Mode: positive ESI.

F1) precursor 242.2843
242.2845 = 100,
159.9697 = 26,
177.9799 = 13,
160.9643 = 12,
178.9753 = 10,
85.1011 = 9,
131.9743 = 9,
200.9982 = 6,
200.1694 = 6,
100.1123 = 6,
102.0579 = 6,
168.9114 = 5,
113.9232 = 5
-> Ion formula probably C16H36N+. RT 184 s.

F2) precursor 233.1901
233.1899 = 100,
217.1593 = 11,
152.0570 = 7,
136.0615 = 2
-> C16H25O+; most likely C16H24O as [M+H]+. No structure assigned. RT 187 s.
Peak formulas, by exact mass: 217.1593 C15H21O+; 233.1899 precursor
Possible structures for C16H24O [M+H]+ (probability): 1-(2,6,6-Trimethyl-2-cyclohexen-1-yl)-1,6-heptadien-3-one, C=CCCC(=O)C=CC1C(C)=CCCC1(C)C 26%; 4-[(4-tert-butylphenyl)methyl]oxane, CC(C)(C)c1ccc(CC2CCOCC2)cc1 4%; something else 70%

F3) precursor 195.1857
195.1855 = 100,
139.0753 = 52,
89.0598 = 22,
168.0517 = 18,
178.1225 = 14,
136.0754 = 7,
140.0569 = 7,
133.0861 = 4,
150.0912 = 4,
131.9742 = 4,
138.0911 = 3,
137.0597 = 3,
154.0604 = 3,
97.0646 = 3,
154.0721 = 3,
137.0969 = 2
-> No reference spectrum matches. No formula scored well. RT 188 s.

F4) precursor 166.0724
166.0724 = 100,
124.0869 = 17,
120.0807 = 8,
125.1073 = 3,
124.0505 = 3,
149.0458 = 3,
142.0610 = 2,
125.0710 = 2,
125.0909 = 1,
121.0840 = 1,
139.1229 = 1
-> Ion formula probably C6H8N5O+. RT 189 s.

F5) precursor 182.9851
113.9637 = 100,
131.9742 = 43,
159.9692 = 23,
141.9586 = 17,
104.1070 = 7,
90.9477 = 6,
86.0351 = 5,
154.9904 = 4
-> Likely inorganic or metal-containing ion. RT 190 s.

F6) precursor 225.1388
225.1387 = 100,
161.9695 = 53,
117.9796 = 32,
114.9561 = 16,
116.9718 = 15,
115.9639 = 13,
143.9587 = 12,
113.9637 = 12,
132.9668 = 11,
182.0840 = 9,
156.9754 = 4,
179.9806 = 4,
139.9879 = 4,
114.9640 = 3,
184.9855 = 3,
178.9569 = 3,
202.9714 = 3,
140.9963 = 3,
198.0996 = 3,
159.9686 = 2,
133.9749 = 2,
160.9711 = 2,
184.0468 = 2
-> Likely inorganic or metal-containing ion. RT 192 s.

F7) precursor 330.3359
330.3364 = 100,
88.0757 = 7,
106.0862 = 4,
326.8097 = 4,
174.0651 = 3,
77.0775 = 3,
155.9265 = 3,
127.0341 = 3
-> Ion formula probably C20H44NO2+. RT 193 s.

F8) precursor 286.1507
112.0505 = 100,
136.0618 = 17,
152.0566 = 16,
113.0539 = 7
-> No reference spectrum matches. Tentative formulas, best first: C11H20N5O4+ (85% of fragment height). Small ions: 136.0618 C5H6N5+, 112.0505 C4H6N3O+. RT 193 s.

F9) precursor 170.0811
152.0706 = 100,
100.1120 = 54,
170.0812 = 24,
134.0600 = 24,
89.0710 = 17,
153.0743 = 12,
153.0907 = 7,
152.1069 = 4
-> [M+H]+ of C8H11NO3; best candidate, uncertain: pyridoxine, Cc1ncc(CO)c(CO)c1O. RT 195 s.
Peak formulas, by exact mass: 134.0600 C8H8NO+; 152.0706 C8H10NO2+; 170.0812 precursor
Possible structures for C8H11NO3 [M+H]+ (probability): pyridoxine, Cc1ncc(CO)c(CO)c1O 66%; something else 34%

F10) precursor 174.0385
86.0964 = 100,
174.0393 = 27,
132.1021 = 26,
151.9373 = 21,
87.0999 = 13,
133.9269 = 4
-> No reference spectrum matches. No formula scored well. RT 196 s.

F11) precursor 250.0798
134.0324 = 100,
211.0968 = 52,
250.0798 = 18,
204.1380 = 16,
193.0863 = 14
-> [M+Na]+ of C9H13N3O4; best candidate, uncertain: Deoxycytidine, N=c1ccn(C2CC(O)C(CO)O2)c(O)n1. RT 196 s.
Peak formulas, by exact mass: 134.0324 C4H5N3NaO+; 250.0798 precursor
Possible structures for C9H13N3O4 [M+Na]+ (probability): Deoxycytidine, N=c1ccn(C2CC(O)C(CO)O2)c(O)n1 61%; CC1OC(n2ccc(N)nc2=O)C(O)C1O 4%; something else 35%

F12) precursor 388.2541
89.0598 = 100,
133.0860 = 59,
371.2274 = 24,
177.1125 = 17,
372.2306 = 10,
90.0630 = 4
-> Likely Octaethylene glycol, OCCOCCOCCOCCOCCOCCOCCOCCO (C16H34O9, [M+NH4]+). Class: Organooxygen compounds. RT 197 s.
Peak formulas, by exact mass: 89.0598 C4H9O2+; 133.0860 C6H13O3+; 177.1125 C8H17O4+; 371.2274 C16H35O9+
Possible structures for C16H34O9 [M+NH4]+ (probability): Octaethylene glycol, OCCOCCOCCOCCOCCOCCOCCOCCO 70%; something else 30%

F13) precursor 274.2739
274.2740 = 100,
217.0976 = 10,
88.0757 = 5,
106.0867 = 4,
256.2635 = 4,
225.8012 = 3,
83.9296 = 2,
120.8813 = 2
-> Ion formula probably C16H36NO2+. RT 202 s.

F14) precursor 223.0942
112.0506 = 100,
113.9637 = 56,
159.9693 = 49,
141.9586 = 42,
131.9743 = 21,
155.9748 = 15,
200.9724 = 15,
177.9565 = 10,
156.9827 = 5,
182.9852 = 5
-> Ion formula C8H11N6O2+; adduct and structure open. Some main peaks are unassigned, so the spectrum may be mixed. RT 202 s.

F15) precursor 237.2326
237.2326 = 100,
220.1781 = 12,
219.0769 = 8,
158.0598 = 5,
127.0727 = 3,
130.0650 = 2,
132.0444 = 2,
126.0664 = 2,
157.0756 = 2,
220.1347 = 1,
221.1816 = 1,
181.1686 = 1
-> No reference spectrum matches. No formula scored well. RT 205 s.

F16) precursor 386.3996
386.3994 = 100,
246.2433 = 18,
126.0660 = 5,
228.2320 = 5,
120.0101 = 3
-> C24H52NO2+; most likely C24H52NO2 as [M]+. No structure assigned. Class: Organonitrogen compounds. RT 207 s.
Peak formulas, by exact mass: 228.2320 C14H30NO+; 246.2433 C14H32NO2+; 386.3994 precursor
Possible structures for C24H52NO2 [M]+ (probability): didecyl-bis(2-hydroxyethyl)azanium, CCCCCCCCCC[N+](CCO)(CCO)CCCCCCCCCC 44%; didecyl-(2,3-dihydroxypropyl)-methylazanium, CCCCCCCCCC[N+](C)(CCCCCCCCCC)CC(O)CO 10%; something else 46%

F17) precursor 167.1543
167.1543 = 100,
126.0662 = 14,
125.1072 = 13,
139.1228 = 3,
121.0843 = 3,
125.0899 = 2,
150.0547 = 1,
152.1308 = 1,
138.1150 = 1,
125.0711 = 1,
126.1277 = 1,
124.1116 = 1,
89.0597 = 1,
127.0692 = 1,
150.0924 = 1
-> Ion formula C10H19N2+; adduct and structure open. RT 209 s.

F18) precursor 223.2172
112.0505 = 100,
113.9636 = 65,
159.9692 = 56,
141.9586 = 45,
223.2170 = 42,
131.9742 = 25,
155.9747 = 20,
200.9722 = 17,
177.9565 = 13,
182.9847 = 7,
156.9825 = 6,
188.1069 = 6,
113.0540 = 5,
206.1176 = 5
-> Ion formula probably C14H27N2+. Another ion of the same compound would help confirm this. Some main peaks are unassigned, so the spectrum may be mixed. RT 210 s.

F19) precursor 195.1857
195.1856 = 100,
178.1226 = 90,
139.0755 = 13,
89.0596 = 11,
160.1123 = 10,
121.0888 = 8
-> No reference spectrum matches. No formula scored well. RT 211 s.

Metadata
Sample origin: Homo sapiens
Acquired on: Q Exactive
Method: HILIC positive DDA Q Exactive
Aspergillus reads: present
Treatment: tobramycin
Extract: methanol, then water/methanol 4:1
Clinical group: cystic fibrosis
Material: sputum
Project: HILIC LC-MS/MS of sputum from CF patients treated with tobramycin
Keywords: Cystic fibrosis, HILIC, Sputum
Accession: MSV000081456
